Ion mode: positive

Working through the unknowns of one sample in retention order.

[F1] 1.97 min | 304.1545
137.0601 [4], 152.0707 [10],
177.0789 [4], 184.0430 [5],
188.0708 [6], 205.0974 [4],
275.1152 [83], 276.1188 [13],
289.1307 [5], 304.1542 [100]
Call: Tentative composition C17H22NO4+. This spectrum alone may not be enough to confirm it. Confidence 0.58.
Annotated peaks: 304.1542: C17H22NO4+ (precursor); 275.1152: C15H17NO4+•; 188.0708: C11H10NO2+; 152.0707: C8H10NO2+; 137.0601: C8H9O2+
Chance of each structure for C17H21NO4 [M+H]+: Cocaine, COC(=O)C1C(OC(=O)c2ccccc2)CC2CCC1N2C 43%; other 57%

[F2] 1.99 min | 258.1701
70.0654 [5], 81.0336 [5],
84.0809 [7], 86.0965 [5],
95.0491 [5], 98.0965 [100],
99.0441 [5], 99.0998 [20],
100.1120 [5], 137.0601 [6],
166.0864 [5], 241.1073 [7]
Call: Tentative composition C13H24NO4+. Confidence 0.81.
Annotated peaks: 137.0601: C8H9O2+; 100.1120: C6H14N+; 99.0441: C5H7O2+; 98.0965: C6H12N+; 95.0491: C6H7O+; 86.0965: C5H12N+; 84.0809: C5H10N+; 81.0336: C5H5O+; 70.0654: C4H8N+

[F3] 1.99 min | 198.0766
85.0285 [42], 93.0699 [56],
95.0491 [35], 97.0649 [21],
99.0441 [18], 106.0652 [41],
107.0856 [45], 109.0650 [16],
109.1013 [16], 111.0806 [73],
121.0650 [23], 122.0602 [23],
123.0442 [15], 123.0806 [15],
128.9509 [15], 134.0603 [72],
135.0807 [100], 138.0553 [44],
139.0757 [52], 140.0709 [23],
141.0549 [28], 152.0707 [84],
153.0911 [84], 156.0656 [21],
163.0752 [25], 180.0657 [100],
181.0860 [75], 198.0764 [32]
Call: Tentative composition C9H12NO4+. Confidence 0.88.
Annotated peaks: 198.0764: C9H12NO4+ (precursor); 180.0657: C9H10NO3+; 156.0656: C7H10NO3+; 152.0707: C8H10NO2+; 141.0549: C7H9O3+; 140.0709: C7H10NO2+; 139.0757: C8H11O2+; 138.0553: C7H8NO2+; 134.0603: C8H8NO+; 123.0806: C8H11O+; 123.0442: C7H7O2+; 122.0602: C7H8NO+; 121.0650: C8H9O+; 111.0806: C7H11O+; 109.0650: C7H9O+; 107.0856: C8H11+; 106.0652: C7H8N+; 99.0441: C5H7O2+; 97.0649: C6H9O+; 95.0491: C6H7O+; 93.0699: C7H9+; 85.0285: C4H5O2+

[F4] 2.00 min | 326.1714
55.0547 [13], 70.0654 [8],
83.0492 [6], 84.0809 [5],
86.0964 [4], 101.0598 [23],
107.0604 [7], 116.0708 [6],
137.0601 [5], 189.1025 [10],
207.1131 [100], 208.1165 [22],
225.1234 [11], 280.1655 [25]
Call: Composition C15H24N3O5+; not identified further. This scan alone may not settle the call. Confidence 0.92.
Annotated peaks: 280.1655: C14H22N3O3+; 225.1234: C11H17N2O3+; 207.1131: C11H15N2O2+; 189.1025: C11H13N2O+; 137.0601: C8H9O2+; 116.0708: C5H10NO2+; 107.0604: C6H7N2+; 101.0598: C5H9O2+; 86.0964: C5H12N+; 84.0809: C5H10N+; 83.0492: C5H7O+; 70.0654: C4H8N+; 55.0547: C4H7+

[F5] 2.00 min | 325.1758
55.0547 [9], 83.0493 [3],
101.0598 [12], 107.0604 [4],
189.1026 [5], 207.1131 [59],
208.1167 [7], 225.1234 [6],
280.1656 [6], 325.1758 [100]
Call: Tentative composition C16H25N2O5+. This scan alone may not settle the call. Confidence 0.82.
Annotated peaks: 325.1758: C16H25N2O5+ (precursor); 225.1234: C11H17N2O3+; 207.1131: C11H15N2O2+; 189.1026: C11H13N2O+; 107.0604: C6H7N2+; 101.0598: C5H9O2+; 83.0493: C5H7O+; 55.0547: C4H7+

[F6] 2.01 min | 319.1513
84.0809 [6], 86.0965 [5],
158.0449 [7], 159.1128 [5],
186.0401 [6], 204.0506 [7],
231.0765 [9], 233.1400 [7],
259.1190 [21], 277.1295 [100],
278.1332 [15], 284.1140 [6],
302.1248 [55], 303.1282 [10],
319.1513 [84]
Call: Tentative composition C14H19N6O3+. This scan alone may not settle the call. Confidence 0.75.
Annotated peaks: 319.1513: C14H19N6O3+ (precursor); 302.1248: C14H16N5O3+; 284.1140: C14H14N5O2+; 277.1295: C13H17N4O3+; 259.1190: C13H15N4O2+; 233.1400: C12H17N4O+; 231.0765: C12H11N2O3+; 159.1128: C7H15N2O2+; 86.0965: C5H12N+; 84.0809: C5H10N+

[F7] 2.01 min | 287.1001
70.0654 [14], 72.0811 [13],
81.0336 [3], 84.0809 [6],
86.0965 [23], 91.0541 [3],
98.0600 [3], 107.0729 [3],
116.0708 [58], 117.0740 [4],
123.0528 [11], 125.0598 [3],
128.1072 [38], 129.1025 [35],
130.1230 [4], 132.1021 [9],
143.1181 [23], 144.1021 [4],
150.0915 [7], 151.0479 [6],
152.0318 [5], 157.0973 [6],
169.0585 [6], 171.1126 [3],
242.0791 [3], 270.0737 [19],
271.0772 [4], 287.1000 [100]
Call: Tentatively Phenylacetylglutamine, NC(=O)CCC(NC(=O)Cc1ccccc1)C(=O)O (C13H16N2O4, [M+Na]+). Confidence 0.64.
Annotated peaks: 287.1000: C13H16N2NaO4+ (precursor); 270.0737: C13H13NNaO4+; 242.0791: C12H13NNaO3+; 169.0585: C5H10N2NaO3+; 157.0973: C7H13N2O2+; 152.0318: C5H7NNaO3+; 151.0479: C5H8N2NaO2+; 150.0915: C9H12NO+; 144.1021: C7H14NO2+; 129.1025: C6H13N2O+; 128.1072: C7H14NO+; 123.0528: C4H8N2NaO+; 116.0708: C5H10NO2+; 98.0600: C5H8NO+; 91.0541: C7H7+; 86.0965: C5H12N+; 84.0809: C5H10N+; 81.0336: C5H5O+; 72.0811: C4H10N+; 70.0654: C4H8N+
Chance of each structure for C13H16N2O4 [M+Na]+: Phenylacetylglutamine, NC(=O)CCC(NC(=O)Cc1ccccc1)C(=O)O 64%; other 36%

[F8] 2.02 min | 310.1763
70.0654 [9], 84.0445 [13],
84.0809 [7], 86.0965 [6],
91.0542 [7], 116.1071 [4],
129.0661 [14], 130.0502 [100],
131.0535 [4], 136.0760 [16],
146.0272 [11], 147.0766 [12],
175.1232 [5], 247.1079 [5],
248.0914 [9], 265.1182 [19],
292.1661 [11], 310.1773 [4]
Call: Likely formula C15H20N2O4 ([M+NH4]+, ion C15H24N3O4+). Class: Carboxylic acids and derivatives. Confidence 0.78.
Annotated peaks: 310.1773: C15H24N3O4+ (precursor); 292.1661: C15H22N3O3+; 265.1182: C13H17N2O4+; 247.1079: C13H15N2O3+; 175.1232: C11H15N2+; 147.0766: C5H11N2O3+; 136.0760: C8H10NO+; 130.0502: C5H8NO3+; 129.0661: C5H9N2O2+; 116.1071: C6H14NO+; 91.0542: C7H7+; 86.0965: C5H12N+; 84.0809: C5H10N+; 84.0445: C4H6NO+; 70.0654: C4H8N+
Chance of each structure for C15H20N2O4 [M+NH4]+: Phenyl-butyryl-glutamine, NC(=O)CCC(NC(=O)CCCc1ccccc1)C(=O)O 14%; other 86%

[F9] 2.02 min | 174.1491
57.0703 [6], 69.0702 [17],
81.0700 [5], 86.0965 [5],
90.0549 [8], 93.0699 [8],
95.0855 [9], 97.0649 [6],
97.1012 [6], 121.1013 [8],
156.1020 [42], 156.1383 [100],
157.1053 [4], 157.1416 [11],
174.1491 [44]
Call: Tentatively 9-aminononanoic acid, NCCCCCCCCC(=O)O (C9H19NO2, [M+H]+). Confidence 0.65.
Annotated peaks: 174.1491: C9H20NO2+ (precursor); 156.1383: C9H18NO+; 121.1013: C9H13+; 97.1012: C7H13+; 97.0649: C6H9O+; 95.0855: C7H11+; 93.0699: C7H9+; 90.0549: C3H8NO2+; 86.0965: C5H12N+; 81.0700: C6H9+; 69.0702: C5H9+; 57.0703: C4H9+
Chance of each structure for C9H19NO2 [M+H]+: 9-aminononanoic acid, NCCCCCCCCC(=O)O 65%; other 35%

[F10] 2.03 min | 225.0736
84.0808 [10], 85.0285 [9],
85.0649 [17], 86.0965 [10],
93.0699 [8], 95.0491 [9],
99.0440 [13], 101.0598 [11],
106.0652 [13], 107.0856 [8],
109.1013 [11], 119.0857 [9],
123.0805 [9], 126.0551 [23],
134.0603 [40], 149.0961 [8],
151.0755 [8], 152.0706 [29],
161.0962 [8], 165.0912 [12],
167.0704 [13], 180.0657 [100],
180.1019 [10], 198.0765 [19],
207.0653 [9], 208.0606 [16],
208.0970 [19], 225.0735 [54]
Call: By mass alone: 152.0706 C8H10NO2+, 123.0805 C8H11O+, 106.0652 C7H8N+, 101.0598 C5H9O2+, 99.0440 C5H7O2+, 95.0491 C6H7O+, 93.0699 C7H9+, 85.0649 C5H9O+, 85.0285 C4H5O2+.

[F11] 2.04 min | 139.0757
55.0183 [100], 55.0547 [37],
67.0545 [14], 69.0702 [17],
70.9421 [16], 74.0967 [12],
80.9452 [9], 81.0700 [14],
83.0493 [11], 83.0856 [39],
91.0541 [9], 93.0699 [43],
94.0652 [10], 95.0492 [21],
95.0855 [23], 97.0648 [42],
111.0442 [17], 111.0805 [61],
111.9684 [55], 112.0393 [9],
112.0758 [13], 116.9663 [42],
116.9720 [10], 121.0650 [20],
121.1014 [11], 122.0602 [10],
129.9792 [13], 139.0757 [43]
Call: Composition C8H11O2+; not identified further. This scan alone may not settle the call. Confidence 0.94.
Annotated peaks: 139.0757: C8H11O2+ (precursor); 121.0650: C8H9O+; 111.0805: C7H11O+; 111.0442: C6H7O2+; 97.0648: C6H9O+; 95.0855: C7H11+; 95.0492: C6H7O+; 93.0699: C7H9+; 91.0541: C7H7+; 83.0856: C6H11+; 83.0493: C5H7O+; 81.0700: C6H9+; 69.0702: C5H9+; 67.0545: C5H7+; 55.0547: C4H7+; 55.0183: C3H3O+

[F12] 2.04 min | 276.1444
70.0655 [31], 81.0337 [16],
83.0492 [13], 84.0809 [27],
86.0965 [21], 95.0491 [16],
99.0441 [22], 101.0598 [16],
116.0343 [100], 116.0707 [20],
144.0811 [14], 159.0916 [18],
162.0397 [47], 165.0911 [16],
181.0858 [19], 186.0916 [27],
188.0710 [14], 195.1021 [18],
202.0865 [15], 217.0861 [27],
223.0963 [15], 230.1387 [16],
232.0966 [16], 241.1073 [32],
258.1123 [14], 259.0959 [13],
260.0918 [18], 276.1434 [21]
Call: Tentative composition C12H22NO6+. Confidence 0.87.
Annotated peaks: 276.1434: C12H22NO6+ (precursor); 241.1073: C12H17O5+; 230.1387: C11H20NO4+; 223.0963: C12H15O4+; 195.1021: C11H15O3+; 188.0710: C11H10NO2+; 186.0916: C12H12NO+; 181.0858: C10H13O3+; 165.0911: C10H13O2+; 162.0397: C5H8NO5+; 144.0811: C10H10N+; 116.0707: C5H10NO2+; 116.0343: C4H6NO3+; 101.0598: C5H9O2+; 99.0441: C5H7O2+; 95.0491: C6H7O+; 86.0965: C5H12N+; 84.0809: C5H10N+; 83.0492: C5H7O+; 81.0337: C5H5O+; 70.0655: C4H8N+

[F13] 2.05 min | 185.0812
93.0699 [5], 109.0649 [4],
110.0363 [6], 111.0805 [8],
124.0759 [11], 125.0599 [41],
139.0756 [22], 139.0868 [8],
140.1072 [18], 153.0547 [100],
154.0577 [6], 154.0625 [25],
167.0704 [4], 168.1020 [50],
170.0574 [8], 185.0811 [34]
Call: Likely formula C9H12O4 ([M+H]+, ion C9H13O4+). Confidence 0.90.
Annotated peaks: 185.0811: C9H13O4+ (precursor); 167.0704: C9H11O3+; 154.0625: C8H10O3+•; 153.0547: C8H9O3+; 139.0756: C8H11O2+; 125.0599: C7H9O2+; 111.0805: C7H11O+; 109.0649: C7H9O+; 93.0699: C7H9+
Chance of each structure for C9H12O4 [M+H]+: 3,4,5-Trimethoxyphenol, COc1cc(O)cc(OC)c1OC 11%; 2,4,5-trimethoxyphenol, COc1cc(OC)c(OC)cc1O 4%; other 85%

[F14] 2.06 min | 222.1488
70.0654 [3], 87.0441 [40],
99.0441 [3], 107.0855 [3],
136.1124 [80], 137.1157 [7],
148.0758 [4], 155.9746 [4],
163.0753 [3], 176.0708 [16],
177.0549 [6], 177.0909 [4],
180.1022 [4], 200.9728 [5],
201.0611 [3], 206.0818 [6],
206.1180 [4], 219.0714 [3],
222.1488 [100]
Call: Tentative composition C13H20NO2+. Confidence 0.84.
Annotated peaks: 222.1488: C13H20NO2+ (precursor); 206.1180: C12H16NO2+; 180.1022: C10H14NO2+; 177.0909: C11H13O2+; 163.0753: C10H11O2+; 148.0758: C9H10NO+; 136.1124: C9H14N+; 107.0855: C8H11+; 99.0441: C5H7O2+; 87.0441: C4H7O2+; 70.0654: C4H8N+

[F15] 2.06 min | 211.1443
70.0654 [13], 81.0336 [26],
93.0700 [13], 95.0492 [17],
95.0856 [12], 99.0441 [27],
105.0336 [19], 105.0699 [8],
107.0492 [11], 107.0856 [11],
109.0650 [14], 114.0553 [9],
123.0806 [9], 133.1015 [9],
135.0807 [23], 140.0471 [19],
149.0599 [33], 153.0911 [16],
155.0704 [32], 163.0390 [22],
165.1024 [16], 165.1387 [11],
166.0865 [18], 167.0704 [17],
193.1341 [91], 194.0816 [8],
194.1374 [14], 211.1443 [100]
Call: Likely formula C11H18N2O2 ([M+H]+, ion C11H19N2O2+). Confidence 0.72.
Annotated peaks: 211.1443: C11H19N2O2+ (precursor); 193.1341: C11H17N2O+; 166.0865: C9H12NO2+; 165.1387: C10H17N2+; 165.1024: C9H13N2O+; 153.0911: C9H13O2+; 135.0807: C9H11O+; 133.1015: C10H13+; 123.0806: C8H11O+; 114.0553: C5H8NO2+; 109.0650: C7H9O+; 107.0856: C8H11+; 107.0492: C7H7O+; 105.0699: C8H9+; 105.0336: C7H5O+; 99.0441: C5H7O2+; 95.0856: C7H11+; 95.0492: C6H7O+; 93.0700: C7H9+; 81.0336: C5H5O+; 70.0654: C4H8N+
Chance of each structure for C11H18N2O2 [M+H]+: 8-(1H-imidazol-5-yl)octanoic acid, O=C(O)CCCCCCCc1cnc[nH]1 35%; other 65%

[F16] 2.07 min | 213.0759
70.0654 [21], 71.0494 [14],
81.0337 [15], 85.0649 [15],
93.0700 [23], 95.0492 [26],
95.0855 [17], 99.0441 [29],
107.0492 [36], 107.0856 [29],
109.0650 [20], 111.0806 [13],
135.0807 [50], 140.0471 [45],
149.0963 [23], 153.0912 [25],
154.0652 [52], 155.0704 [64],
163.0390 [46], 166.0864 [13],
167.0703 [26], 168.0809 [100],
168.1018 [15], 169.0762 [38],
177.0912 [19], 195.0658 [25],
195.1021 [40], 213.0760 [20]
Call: Neutral losses: H2O to 195.0658, CH2O2 to 167.0703, C5H8O4 to 81.0337. By mass alone: 155.0704 C8H11O3+, 135.0807 C9H11O+, 111.0806 C7H11O+, 109.0650 C7H9O+, 107.0856 C8H11+, 107.0492 C7H7O+, 99.0441 C5H7O2+, 95.0855 C7H11+, 95.0492 C6H7O+, 93.0700 C7H9+, 85.0649 C5H9O+, 81.0337 C5H5O+, 71.0494 C4H7O+, 70.0654 C4H8N+.

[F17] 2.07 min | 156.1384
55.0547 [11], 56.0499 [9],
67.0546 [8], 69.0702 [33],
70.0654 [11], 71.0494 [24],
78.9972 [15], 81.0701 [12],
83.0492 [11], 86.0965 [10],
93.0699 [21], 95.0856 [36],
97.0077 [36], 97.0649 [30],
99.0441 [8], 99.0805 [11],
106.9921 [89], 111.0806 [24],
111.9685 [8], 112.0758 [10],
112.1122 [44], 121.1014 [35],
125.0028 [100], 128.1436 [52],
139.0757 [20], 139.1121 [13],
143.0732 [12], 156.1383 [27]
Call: Composition C9H18NO+; not identified further. Confidence 0.97.
Annotated peaks: 156.1383: C9H18NO+ (precursor); 139.1121: C9H15O+; 128.1436: C8H18N+; 121.1014: C9H13+; 112.1122: C7H14N+; 112.0758: C6H10NO+; 111.0806: C7H11O+; 99.0805: C6H11O+; 97.0649: C6H9O+; 95.0856: C7H11+; 93.0699: C7H9+; 86.0965: C5H12N+; 83.0492: C5H7O+; 81.0701: C6H9+; 71.0494: C4H7O+; 70.0654: C4H8N+; 69.0702: C5H9+; 67.0546: C5H7+; 56.0499: C3H6N+; 55.0547: C4H7+

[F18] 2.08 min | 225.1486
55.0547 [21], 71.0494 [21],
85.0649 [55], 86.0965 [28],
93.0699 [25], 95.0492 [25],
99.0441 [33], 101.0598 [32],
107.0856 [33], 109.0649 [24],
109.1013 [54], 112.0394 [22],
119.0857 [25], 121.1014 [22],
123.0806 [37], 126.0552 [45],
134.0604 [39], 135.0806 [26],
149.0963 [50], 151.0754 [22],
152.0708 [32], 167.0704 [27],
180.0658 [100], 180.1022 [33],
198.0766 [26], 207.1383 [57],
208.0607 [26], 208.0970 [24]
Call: Neutral losses: H2O to 207.1383. By mass alone: 152.0708 C8H10NO2+, 149.0963 C10H13O+, 135.0806 C9H11O+, 123.0806 C8H11O+, 121.1014 C9H13+, 119.0857 C9H11+, 109.1013 C8H13+, 109.0649 C7H9O+, 107.0856 C8H11+, 101.0598 C5H9O2+, 99.0441 C5H7O2+, 95.0492 C6H7O+, 93.0699 C7H9+, 86.0965 C5H12N+, 85.0649 C5H9O+, 71.0494 C4H7O+, 55.0547 C4H7+.

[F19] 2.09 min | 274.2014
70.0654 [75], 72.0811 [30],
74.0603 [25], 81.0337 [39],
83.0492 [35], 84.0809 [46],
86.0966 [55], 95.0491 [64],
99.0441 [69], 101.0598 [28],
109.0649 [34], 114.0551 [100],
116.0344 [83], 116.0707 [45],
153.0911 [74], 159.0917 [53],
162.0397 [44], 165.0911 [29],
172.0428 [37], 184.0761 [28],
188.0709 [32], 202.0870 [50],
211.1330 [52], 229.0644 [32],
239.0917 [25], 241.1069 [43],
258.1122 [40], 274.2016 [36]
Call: Tentative composition C14H28NO4+. Confidence 0.83.
Annotated peaks: 274.2016: C14H28NO4+ (precursor); 211.1330: C12H19O3+; 116.0707: C5H10NO2+; 116.0344: C4H6NO3+; 114.0551: C5H8NO2+; 109.0649: C7H9O+; 101.0598: C5H9O2+; 99.0441: C5H7O2+; 95.0491: C6H7O+; 86.0966: C5H12N+; 84.0809: C5H10N+; 83.0492: C5H7O+; 81.0337: C5H5O+; 74.0603: C3H8NO+; 72.0811: C4H10N+; 70.0654: C4H8N+
